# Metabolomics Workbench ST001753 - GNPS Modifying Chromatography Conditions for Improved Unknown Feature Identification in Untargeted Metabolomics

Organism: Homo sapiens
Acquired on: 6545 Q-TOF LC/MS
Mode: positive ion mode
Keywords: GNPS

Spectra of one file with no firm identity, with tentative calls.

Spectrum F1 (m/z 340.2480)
60.081|24.3% <C3H10N+>
81.070|9.1% <C6H9+>
83.085|6.0% <C6H11+>
85.029|100.0% <C4H5O2+>
93.070|4.4% <C7H9+>
95.049|4.9% <C6H7O+>
95.085|13.9% <C7H11+>
105.069|4.5% <C8H9+>
131.038|3.3%
137.132|7.5% <C10H17+>
144.100|5.7%
161.135|4.4%
171.043|3.5%
179.143|13.6% <C12H19O+ loss of C7H15NO3>
183.063|3.3%
197.151|2.9%
281.176|3.0%
340.248|38.5% <C19H34NO4+ (precursor)>
ID: Probably CAR 12:2, C19H33NO4, as [M+H]+. Confidence 0.79.

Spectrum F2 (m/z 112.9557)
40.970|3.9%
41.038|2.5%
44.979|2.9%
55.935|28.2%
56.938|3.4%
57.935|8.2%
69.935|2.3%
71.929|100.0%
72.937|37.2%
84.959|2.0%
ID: Reads as inorganic or metal-containing ion. Confidence 0.80.

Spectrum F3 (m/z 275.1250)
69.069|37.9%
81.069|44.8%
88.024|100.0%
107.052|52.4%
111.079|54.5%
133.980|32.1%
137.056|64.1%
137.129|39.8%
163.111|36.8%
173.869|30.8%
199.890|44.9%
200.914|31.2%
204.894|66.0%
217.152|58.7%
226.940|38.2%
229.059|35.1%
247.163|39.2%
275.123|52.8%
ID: Small ions: 69.069 C5H9+.

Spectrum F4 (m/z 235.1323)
43.018|30.5% <C2H3O+ loss of C12H16O2>
55.018|55.5% <C3H3O+ loss of C11H16O2>
71.049|38.7% <C4H7O+ loss of C10H12O2>
81.070|37.6% <C6H9+ loss of C8H10O3>
93.070|85.3% <C7H9+ loss of C7H10O3>
97.064|82.9% <C6H9O+ loss of C8H10O2>
105.069|44.1%
109.064|84.3% <C7H9O+ loss of C7H10O2>
119.084|56.9%
121.065|57.1% <C8H9O+ loss of C6H10O2>
123.045|38.0%
147.114|35.0%
157.100|86.3%
171.116|41.7% <C13H15+ loss of CH2O2 + H2O>
175.109|69.8%
199.108|59.8%
217.123|49.8% <C14H17O2+ loss of H2O>
235.131|100.0% <C14H19O3+ (precursor)>
ID: The ion is C14H19O3+. Confidence 0.99.

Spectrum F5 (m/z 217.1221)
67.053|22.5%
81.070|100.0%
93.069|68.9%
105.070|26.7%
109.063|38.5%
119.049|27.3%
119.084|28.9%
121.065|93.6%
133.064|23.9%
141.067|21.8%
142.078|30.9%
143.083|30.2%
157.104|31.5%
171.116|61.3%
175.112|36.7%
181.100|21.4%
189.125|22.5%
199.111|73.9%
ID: Mass differences fit H2O to 199.111, 2 H2O to 181.100, C2H2O to 175.112, CH2O2 to 171.116. Candidate ion formulas, none certain: C14H17O2+ 0.93. Under C14H17O2+: fragments: 199.111 C14H15O+, 175.112 C12H15O+, 171.116 C13H15+, 133.064 C9H9O+, 121.065 C8H9O+, 119.084 C9H11+, 119.049 C8H7O+, 105.070 C8H9+, 93.069 C7H9+, 81.070 C6H9+.

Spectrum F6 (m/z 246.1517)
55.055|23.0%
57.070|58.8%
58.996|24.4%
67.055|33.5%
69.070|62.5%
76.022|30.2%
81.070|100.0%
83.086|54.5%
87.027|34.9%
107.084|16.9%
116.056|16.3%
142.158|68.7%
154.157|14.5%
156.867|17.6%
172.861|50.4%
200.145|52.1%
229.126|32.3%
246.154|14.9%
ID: Mass differences fit CH2O2 to 200.145. Small ions: 83.086 C6H11+, 81.070 C6H9+, 69.070 C5H9+, 57.070 C4H9+, 55.055 C4H7+.

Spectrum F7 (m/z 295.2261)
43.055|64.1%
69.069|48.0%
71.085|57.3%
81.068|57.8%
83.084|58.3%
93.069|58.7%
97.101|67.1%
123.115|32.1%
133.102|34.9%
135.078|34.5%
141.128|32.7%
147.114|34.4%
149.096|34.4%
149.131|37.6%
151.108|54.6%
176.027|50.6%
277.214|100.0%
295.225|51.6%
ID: The ion is C18H31O3+. Some main peaks are unassigned, so the spectrum may be mixed.

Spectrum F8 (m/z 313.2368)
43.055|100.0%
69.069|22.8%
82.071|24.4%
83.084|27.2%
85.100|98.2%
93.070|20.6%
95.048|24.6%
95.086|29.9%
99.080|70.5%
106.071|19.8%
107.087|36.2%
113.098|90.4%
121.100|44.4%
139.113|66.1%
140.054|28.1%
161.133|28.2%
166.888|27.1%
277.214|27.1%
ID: The ion is C18H33O4+.

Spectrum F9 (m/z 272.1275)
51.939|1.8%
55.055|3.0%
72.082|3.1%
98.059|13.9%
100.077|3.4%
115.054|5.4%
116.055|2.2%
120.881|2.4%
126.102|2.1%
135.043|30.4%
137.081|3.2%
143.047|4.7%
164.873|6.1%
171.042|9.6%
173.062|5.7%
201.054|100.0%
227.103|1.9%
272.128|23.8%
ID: Candidate ion formulas, none certain: C16H18NO3+ 0.80. If right, neutral C16H17NO3, [M+H]+. Under C16H18NO3+: assigned ions: 201.054 C12H9O3+, 135.043 C8H7O2+, 115.054 C9H7+, 98.059 C5H8NO+. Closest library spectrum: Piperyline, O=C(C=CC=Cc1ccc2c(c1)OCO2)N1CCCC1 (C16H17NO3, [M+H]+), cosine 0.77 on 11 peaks; too weak to name it.

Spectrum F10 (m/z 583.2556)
54.036|5.3%
84.046|5.7%
87.099|5.0%
253.133|6.9% <C16H17N2O+>
254.146|5.0%
255.109|5.1% <C10H15N4O4+>
283.106|12.1% <C16H15N2O3+>
285.122|38.7% <C16H17N2O3+>
299.138|17.8% <C17H19N2O3+>
300.145|6.8% <C17H20N2O3+•>
433.237|5.2%
505.244|5.2%
522.241|6.0%
524.238|8.6%
539.262|35.0% <C32H35N4O4+ loss of CO2>
545.675|5.0%
566.226|21.3% <C33H32N3O6+ loss of NH3>
583.253|100.0% <C33H35N4O6+ (precursor)>
ID: Best ion formula, uncertain: C33H35N4O6+. Likely class: Tetrapyrroles and derivatives. Confidence 0.88.

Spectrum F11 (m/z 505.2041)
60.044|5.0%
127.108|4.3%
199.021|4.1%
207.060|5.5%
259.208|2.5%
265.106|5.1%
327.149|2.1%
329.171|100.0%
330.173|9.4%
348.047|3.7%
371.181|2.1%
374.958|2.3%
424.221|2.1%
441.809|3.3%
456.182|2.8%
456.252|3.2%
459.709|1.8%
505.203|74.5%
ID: Mass differences fit C6H8O6 to 329.171. Small ions: 60.044 C2H6NO+.

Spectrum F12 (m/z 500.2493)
43.019|7.2%
113.025|7.3%
127.113|13.1%
139.113|13.4%
141.018|34.3% <C6H5O4+>
151.074|41.3%
163.076|22.5% <C10H11O2+>
175.076|10.5%
191.107|49.0% <C12H15O2+>
247.095|7.9% <C14H15O4+>
261.182|9.2%
289.180|100.0% <C18H25O3+>
290.181|18.6%
291.084|23.3%
302.056|7.5%
307.188|14.7%
372.184|12.0%
417.887|8.1%
ID: Best ion formula, uncertain: C24H38NO10+. Confidence 0.57.

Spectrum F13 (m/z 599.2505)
72.080|12.8% <C4H10N+>
115.958|8.2%
281.127|7.7% <C17H17N2O2+>
285.118|7.4% <C11H17N4O5+>
287.134|13.1% <C11H19N4O5+>
289.112|7.8%
299.139|81.9% <C17H19N2O3+>
301.115|8.4%
313.121|9.7% <C22H17O2+>
326.119|13.5%
327.132|21.5% <C18H19N2O4+>
464.173|9.3%
498.227|16.8% <C31H32NO5+ loss of C2H3N3O2>
499.223|14.9% <C30H31N2O5+ loss of C3H4N2O2>
525.293|11.8%
553.246|7.8% <C32H33N4O5+ loss of CH2O2>
581.235|39.0%
599.248|100.0% <C33H35N4O7+ (precursor)>
ID: Best ion formula, uncertain: C33H35N4O7+. Likely class: Tetrapyrroles and derivatives. Confidence 0.80.

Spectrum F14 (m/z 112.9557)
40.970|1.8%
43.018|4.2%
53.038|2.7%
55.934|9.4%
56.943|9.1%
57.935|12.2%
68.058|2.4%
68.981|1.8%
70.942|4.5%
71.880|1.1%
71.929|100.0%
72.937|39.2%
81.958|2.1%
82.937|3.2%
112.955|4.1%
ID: Reads as inorganic or metal-containing ion. Confidence 0.80.

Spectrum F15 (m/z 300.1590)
59.050|13.3% <C3H7O+>
164.872|13.6%
170.096|100.0% <C12H12N+ loss of C6H10O3>
178.888|11.2%
181.867|9.1%
193.087|11.2%
196.892|7.9%
207.103|10.1% <C15H13N+•>
208.113|17.9% <C15H14N+ loss of C3H8O3>
222.128|41.1% <C16H16N+ loss of C2H6O3>
226.121|9.7%
241.095|11.9%
255.113|13.0%
260.964|12.4%
268.123|7.9%
282.121|12.7%
282.145|13.9%
297.126|8.7%
ID: Likely formula C18H21NO3 ([M+H]+, ion C18H22NO3+). Confidence 0.78.
